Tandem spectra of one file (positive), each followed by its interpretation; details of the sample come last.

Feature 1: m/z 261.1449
244.1158 7; 199.1172 6; 198.1132 35 (C10H16NO3+ loss of CH5NO2); 197.1254 3; 171.1194 4; 170.1176 27 (C9H16NO2+ loss of C2H5NO3); 156.0676 4; 152.1089 7; 142.0500 6 (C6H8NO3+ loss of C5H13NO2); 132.1037 18; 130.0503 34 (C5H8NO3+ loss of C6H13NO2); 114.0573 5; 102.0582 7; 86.0977 70 (C5H12N+ loss of C6H9NO5); 84.0460 100
Annotation: Ion formula probably C11H21N2O5+. The call may need more than this one scan. (p = 0.55). Observed at 2.6 min.

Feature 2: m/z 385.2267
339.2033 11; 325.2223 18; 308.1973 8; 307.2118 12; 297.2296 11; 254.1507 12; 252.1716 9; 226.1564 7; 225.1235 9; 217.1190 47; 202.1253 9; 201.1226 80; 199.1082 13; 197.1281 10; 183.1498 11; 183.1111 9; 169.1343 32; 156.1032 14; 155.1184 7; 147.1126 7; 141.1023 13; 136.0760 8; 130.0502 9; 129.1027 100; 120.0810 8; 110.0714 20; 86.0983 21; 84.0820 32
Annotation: Fragments with one fitting formula: 169.1343 C9H17N2O+, 155.1184 C8H15N2O+, 141.1023 C7H13N2O+, 136.0760 C8H10NO+, 130.0502 C5H8NO3+, 129.1027 C6H13N2O+, 120.0810 C8H10N+, 110.0714 C5H8N3+. Often a marker: 110.0714 (histidine immonium); isomers are possible. Observed at 3.5 min.

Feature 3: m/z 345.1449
182.0806 6; 171.0757 5; 169.0584 4; 165.0589 4; 164.1181 5; 162.0547 8 (C9H8NO2+ loss of C9H13NO3); 156.0792 5; 137.0811 6; 136.0759 100 (C8H10NO+); 130.0867 8 (C6H12NO2+); 129.1037 13; 119.0502 11 (C8H7O+); 116.0708 5 (C5H10NO2+); 110.0714 9; 91.0554 12 (C7H7+); 86.0969 6 (C5H12N+); 84.0815 11 (C5H10N+)
Annotation: Likely Tyr-Tyr, NC(Cc1ccc(O)cc1)C(=O)NC(Cc1ccc(O)cc1)C(=O)O or a close isomer (C18H20N2O5, [M+H]+). Likely class: Carboxylic acids and derivatives. (p = 0.88). Observed at 3.1 min.
Possible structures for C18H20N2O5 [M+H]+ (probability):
  Tyr-Tyr, NC(Cc1ccc(O)cc1)C(=O)NC(Cc1ccc(O)cc1)C(=O)O: 88%
  other: 12%

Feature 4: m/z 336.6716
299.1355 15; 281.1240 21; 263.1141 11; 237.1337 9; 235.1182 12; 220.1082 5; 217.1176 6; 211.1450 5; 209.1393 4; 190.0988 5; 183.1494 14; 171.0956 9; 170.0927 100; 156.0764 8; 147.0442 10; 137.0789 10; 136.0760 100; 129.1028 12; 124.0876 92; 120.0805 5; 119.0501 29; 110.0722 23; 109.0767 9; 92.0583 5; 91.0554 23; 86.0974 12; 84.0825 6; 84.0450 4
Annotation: Fragments with one fitting formula: 136.0760 C8H10NO+, 129.1028 C6H13N2O+, 124.0876 C6H10N3+, 109.0767 C6H9N2+. Often a marker: 136.0760 (tyrosine immonium); isomers are possible. Observed at 3.3 min.

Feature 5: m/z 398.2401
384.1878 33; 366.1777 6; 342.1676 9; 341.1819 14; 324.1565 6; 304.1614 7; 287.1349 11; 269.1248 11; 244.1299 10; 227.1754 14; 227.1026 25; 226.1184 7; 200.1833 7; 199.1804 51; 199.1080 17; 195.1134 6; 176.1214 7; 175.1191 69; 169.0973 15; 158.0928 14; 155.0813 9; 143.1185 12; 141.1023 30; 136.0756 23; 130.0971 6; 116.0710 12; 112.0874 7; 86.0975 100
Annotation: Fragments with one fitting formula: 169.0973 C8H13N2O2+, 158.0928 C6H12N3O2+, 143.1185 C7H15N2O+, 141.1023 C7H13N2O+, 136.0756 C8H10NO+, 116.0710 C5H10NO2+, 112.0874 C5H10N3+. Often a marker: 136.0756 (tyrosine immonium); isomers are possible. Observed at 3.5 min.

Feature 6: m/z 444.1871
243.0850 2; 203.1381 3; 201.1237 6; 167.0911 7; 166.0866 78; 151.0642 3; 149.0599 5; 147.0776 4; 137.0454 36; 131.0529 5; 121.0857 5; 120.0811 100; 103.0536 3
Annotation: Precursor loses C12H20O10 to 120.0811. Fragments with one fitting formula: 120.0811 C8H10N+. Often a marker: 120.0811 (phenylalanine immonium); isomers are possible. Observed at 1.5 min.

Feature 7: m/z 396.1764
277.1170 6; 250.1266 7; 249.1240 27 (C13H17N2O3+ loss of C5H9NO4); 232.1017 3; 231.0978 16 (C9H15N2O5+ loss of C9H11NO2); 228.1151 2; 226.1157 2; 213.0885 11 (C9H13N2O4+ loss of C9H13NO3); 204.1019 2; 187.1080 13 (C8H15N2O3+); 186.0909 8 (C12H12NO+); 165.0544 2; 147.1128 2; 140.0706 2; 136.0767 3; 130.0888 3; 130.0502 4; 129.1033 7 (C6H13N2O+); 121.0841 12; 120.0812 100 (C8H10N+); 110.0724 8 (C5H8N3+); 103.0564 4; 102.0557 10 (C4H8NO2+); 101.0713 2; 86.0973 3; 84.0454 5 (C4H6NO+)
Annotation: Tentatively Phe-Glu-Thr, CC(O)C(NC(=O)C(CCC(=O)O)NC(=O)C(N)Cc1ccccc1)C(=O)O or a related isomer (C18H25N3O7, [M+H]+). (p = 0.52). Observed at 3.2 min.
Possible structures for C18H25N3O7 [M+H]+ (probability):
  Phe-Glu-Thr, CC(O)C(NC(=O)C(CCC(=O)O)NC(=O)C(N)Cc1ccccc1)C(=O)O: 40%
  Glu-Phe-Thr, CC(O)C(NC(=O)C(Cc1ccccc1)NC(=O)C(N)CCC(=O)O)C(=O)O: 20%
  other: 40%

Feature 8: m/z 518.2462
365.1949 14 (C18H27N3O5+•); 358.1579 15 (C10H24N5O9+ loss of C11H12O); 348.1631 10 (C10H26N3O10+ loss of C11H10N2); 272.1709 9; 246.0781 12; 245.0770 100 (C9H13N2O6+); 231.0979 10 (C9H15N2O5+); 218.0840 10; 217.0821 59 (C8H13N2O5+); 215.1398 17 (C10H19N2O3+); 213.0870 11 (C9H13N2O4+); 200.1397 12 (C9H18N3O2+); 197.1293 18 (C10H17N2O2+); 193.0835 9; 187.1081 15 (C8H15N2O3+); 187.0731 9; 186.0865 19; 185.1288 14 (C9H17N2O2+); 181.0601 25 (C6H7N5O2+•); 177.0854 10; 171.1101 11; 161.0950 9; 157.1350 12 (C8H17N2O+); 136.0764 13 (C8H10NO+); 129.1027 19 (C6H13N2O+); 110.0731 35; 106.0499 9 (C3H8NO3+); 86.0974 35 (C5H12N+)
Annotation: Ion C21H36N5O10+, likely [M+H]+ of C21H35N5O10; structure open. (p = 0.88). Observed at 3.3 min.
Possible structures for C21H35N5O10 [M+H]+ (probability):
  CC(C)CC(NC(=O)C(CCC(=O)O)NC(=O)C(N)CC(=O)O)C(=O)NC(C)C(=O)NC(C)C(=O)O (in silico): 7%
  CCC(C)C(NC(=O)C(CCC(=O)O)NC(=O)C(N)CC(=O)O)C(=O)NC(C)C(=O)NC(C)C(=O)O (in silico): 3%
  other: 90%

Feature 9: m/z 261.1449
244.1183 10 (C11H18NO5+ loss of NH3); 199.1185 3; 198.1129 26 (C10H16NO3+ loss of CH5NO2); 170.1176 8 (C9H16NO2+ loss of C2H5NO3); 169.0867 11 (C9H13O3+ loss of C2H8N2O2); 152.1075 13 (C9H14NO+ loss of C2H7NO4); 143.0549 5; 142.0503 35 (C6H8NO3+ loss of C5H13NO2); 136.0752 3; 132.1017 20 (C6H14NO2+ loss of C5H7NO3); 130.0862 2; 130.0503 18 (C5H8NO3+ loss of C6H13NO2); 129.1048 3; 114.0564 8; 110.0697 3; 102.0576 3; 87.1006 4; 86.0977 93; 86.0602 3; 85.0485 5; 85.0300 3; 84.0829 3; 84.0456 100 (C4H6NO+ loss of C7H15NO4)
Annotation: Ion formula probably C11H21N2O5+. The call may need more than this one scan. (p = 0.61). Observed at 2.9 min.

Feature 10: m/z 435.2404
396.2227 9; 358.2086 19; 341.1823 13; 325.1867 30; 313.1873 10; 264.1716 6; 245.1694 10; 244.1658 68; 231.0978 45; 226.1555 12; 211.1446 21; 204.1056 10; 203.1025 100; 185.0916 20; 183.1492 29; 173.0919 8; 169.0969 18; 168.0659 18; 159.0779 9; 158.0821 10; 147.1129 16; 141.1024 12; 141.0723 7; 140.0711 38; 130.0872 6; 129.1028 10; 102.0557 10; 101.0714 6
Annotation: Reads as magnesium adduct ion (MgC15H38N3O8Na+). (p = 0.59). Observed at 3.3 min.

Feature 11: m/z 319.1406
243.0750 11; 239.0834 11; 225.0662 6 (C13H9N2O2+ loss of C2H10N2O2); 215.0838 8; 189.0742 7; 188.0704 100 (C11H10NO2+ loss of C4H9N3O2); 182.0593 9; 173.1286 7; 171.0903 11; 170.0608 18 (C11H8NO+ loss of C4H11N3O3); 169.0752 13; 167.0868 4 (C13H11+ loss of C2H8N4O4); 159.0919 26 (C10H11N2+ loss of C5H8N2O4); 156.1006 4; 156.0763 8 (C6H10N3O2+ loss of C9H9NO2); 154.0653 5 (C11H8N+ loss of C4H11N3O4); 147.0633 4; 146.0602 55 (C9H8NO+ loss of C6H11N3O3); 144.0810 15 (C10H10N+ loss of C5H9N3O4); 131.0692 5; 130.0648 62 (C9H8N+ loss of C6H11N3O4); 129.1032 22 (C6H13N2O+ loss of C9H6N2O3); 120.0813 19 (C8H10N+ loss of C7H9N3O4); 110.0721 26 (C5H8N3+); 102.0560 4 (C4H8NO2+); 86.0977 13 (C5H12N+); 84.0817 11 (C5H10N+); 84.0447 7 (C4H6NO+)
Annotation: Likely Asn-Trp, NC(=O)CC(N)C(=O)NC(Cc1c[nH]c2ccccc12)C(=O)O or a close isomer (C15H18N4O4, [M+H]+). Likely class: Carboxylic acids and derivatives. (p = 0.73). Observed at 3.4 min.
Possible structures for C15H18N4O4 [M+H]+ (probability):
  Asn-Trp, NC(=O)CC(N)C(=O)NC(Cc1c[nH]c2ccccc12)C(=O)O: 73%
  other: 27%

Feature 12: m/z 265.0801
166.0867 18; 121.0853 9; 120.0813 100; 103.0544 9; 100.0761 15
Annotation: Fragments with one fitting formula: 103.0544 C8H7+, 100.0761 C5H10NO+. Observed at 1.5 min.

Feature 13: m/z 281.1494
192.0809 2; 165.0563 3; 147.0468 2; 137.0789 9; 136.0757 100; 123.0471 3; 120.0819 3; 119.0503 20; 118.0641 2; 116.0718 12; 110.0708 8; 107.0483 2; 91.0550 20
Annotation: Fragments with one fitting formula: 136.0757 C8H10NO+. Often a marker: 136.0757 (tyrosine immonium); isomers are possible. Formula candidates: C14H21N2O4+ (score 0.17, explains 29%). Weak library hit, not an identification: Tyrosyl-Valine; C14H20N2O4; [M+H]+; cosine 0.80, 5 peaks. Observed at 2.0 min.

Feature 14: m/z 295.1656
267.1058 4; 250.0833 6; 249.0976 7; 221.1057 10; 182.0818 20 (C9H12NO3+ loss of C6H11NO); 176.0790 4; 166.0572 5; 165.0544 26 (C9H9O3+ loss of C6H14N2O); 156.0764 7; 147.0417 4; 141.1040 4; 139.0894 4; 138.0673 5; 137.0786 9; 136.0764 70 (C8H10NO+ loss of C7H13NO3); 130.0887 7; 130.0661 5 (C9H8N+ loss of C6H15NO4); 129.1024 20 (C6H13N2O+ loss of C9H10O3); 123.0455 15; 120.0813 38 (C8H10N+ loss of C7H13NO4); 119.0508 8; 116.0717 5 (C5H10NO2+ loss of C10H13NO2); 110.0725 37; 110.0233 4 (C5H4NO2+ loss of C10H19NO2); 103.0564 12; 87.1001 5; 86.0976 100 (C5H12N+); 84.0821 19
Annotation: Tentatively H-Leu-Tyr-OH, CC(C)CC(N)C(=O)NC(Cc1ccc(O)cc1)C(=O)O or a related isomer (C15H22N2O4, [M+H]+). (p = 0.55). Observed at 3.2 min.
Possible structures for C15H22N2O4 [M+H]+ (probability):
  H-Leu-Tyr-OH, CC(C)CC(N)C(=O)NC(Cc1ccc(O)cc1)C(=O)O: 55%
  Ile-Tyr, CCC(C)C(N)C(=O)NC(Cc1ccc(O)cc1)C(=O)O: 9%
  other: 36%

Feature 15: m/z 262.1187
205.0966 3; 189.0743 9; 188.0705 100 (C11H10NO2+ loss of C2H6N2O); 187.0860 3; 178.1331 3; 171.0901 7; 171.0646 4; 170.0596 25 (C11H8NO+ loss of C2H8N2O2); 160.0923 4; 159.0913 24 (C10H11N2+ loss of C3H5NO3); 158.0840 3; 154.0634 4; 147.0640 4; 146.0602 100 (C9H8NO+ loss of C4H8N2O2); 145.0857 4; 144.0807 32 (C10H10N+ loss of C3H6N2O3); 143.0741 5; 142.0648 5 (C10H8N+ loss of C3H8N2O3); 133.0838 8; 132.0817 32 (C9H10N+ loss of C4H6N2O3); 130.0650 22 (C9H8N+ loss of C4H8N2O3); 120.0813 50 (C8H10N+ loss of C5H6N2O3); 118.0654 21 (C8H8N+ loss of C5H8N2O3); 110.0724 9 (C5H8N3+ loss of C8H8O3); 103.0556 9; 91.0547 3; 86.0986 5; 84.0826 4
Annotation: Likely Glycyl-tryptophan, NCC(=O)NC(Cc1c[nH]c2ccccc12)C(=O)O or a close isomer (C13H15N3O3, [M+H]+). Likely class: Carboxylic acids and derivatives. (p = 0.71). Observed at 3.4 min.
Possible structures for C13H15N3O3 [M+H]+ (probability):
  Glycyl-tryptophan, NCC(=O)NC(Cc1c[nH]c2ccccc12)C(=O)O: 71%
  other: 29%

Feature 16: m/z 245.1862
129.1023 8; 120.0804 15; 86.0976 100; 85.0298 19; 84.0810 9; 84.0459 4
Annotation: Fragments with one fitting formula: 129.1023 C6H13N2O+, 84.0810 C5H10N+. Observed at 3.5 min.

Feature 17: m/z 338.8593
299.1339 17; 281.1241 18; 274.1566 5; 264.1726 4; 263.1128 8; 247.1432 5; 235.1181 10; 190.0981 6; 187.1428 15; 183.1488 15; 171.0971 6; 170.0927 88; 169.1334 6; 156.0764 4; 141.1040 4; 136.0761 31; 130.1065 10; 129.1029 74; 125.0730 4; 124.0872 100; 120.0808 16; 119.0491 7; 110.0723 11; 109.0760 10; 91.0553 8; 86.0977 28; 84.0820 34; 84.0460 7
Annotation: Fragments with one fitting formula: 136.0761 C8H10NO+, 129.1029 C6H13N2O+, 124.0872 C6H10N3+, 120.0808 C8H10N+, 119.0491 C8H7O+, 109.0760 C6H9N2+. Often a marker: 136.0761 (tyrosine immonium), 120.0808 (phenylalanine immonium); isomers are possible. Observed at 3.6 min.

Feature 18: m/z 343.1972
310.1507 8; 309.1455 48; 267.1324 10; 240.1379 6; 239.1383 32; 229.1549 25 (C11H21N2O3+ loss of C4H6N2O2); 195.0779 8 (C9H11N2O3+ loss of C6H16N2O2); 168.0660 6 (C8H10NO3+ loss of C7H17N3O2); 136.0765 100 (C8H10NO+); 125.0714 11 (C6H9N2O+); 119.0495 16 (C8H7O+); 110.0727 10; 110.0258 8; 91.0550 15 (C7H7+); 86.0975 9 (C5H12N+)
Annotation: Ion formula probably C15H27N4O5+. The call may need more than this one scan. (p = 0.55). Observed at 2.9 min.

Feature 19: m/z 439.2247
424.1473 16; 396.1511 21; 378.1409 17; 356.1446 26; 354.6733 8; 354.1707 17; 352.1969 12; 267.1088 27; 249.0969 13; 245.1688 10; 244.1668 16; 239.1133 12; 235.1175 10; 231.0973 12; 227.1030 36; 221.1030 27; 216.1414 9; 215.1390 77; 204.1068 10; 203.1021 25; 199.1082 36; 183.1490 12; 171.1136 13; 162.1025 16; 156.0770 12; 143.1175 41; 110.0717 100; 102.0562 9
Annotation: Fragments with one fitting formula: 171.1136 C8H15N2O2+, 156.0770 C6H10N3O2+, 110.0717 C5H8N3+. Often a marker: 110.0717 (histidine immonium); isomers are possible. Observed at 3.3 min.

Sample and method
Source: Kyphosus hawaiiensis
MS platform: maXis
Preparation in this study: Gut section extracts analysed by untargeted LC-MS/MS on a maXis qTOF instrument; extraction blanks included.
Run details: setting: farmed; treatment: Sargassum diet; material: gut (foregut or midgut)
Title: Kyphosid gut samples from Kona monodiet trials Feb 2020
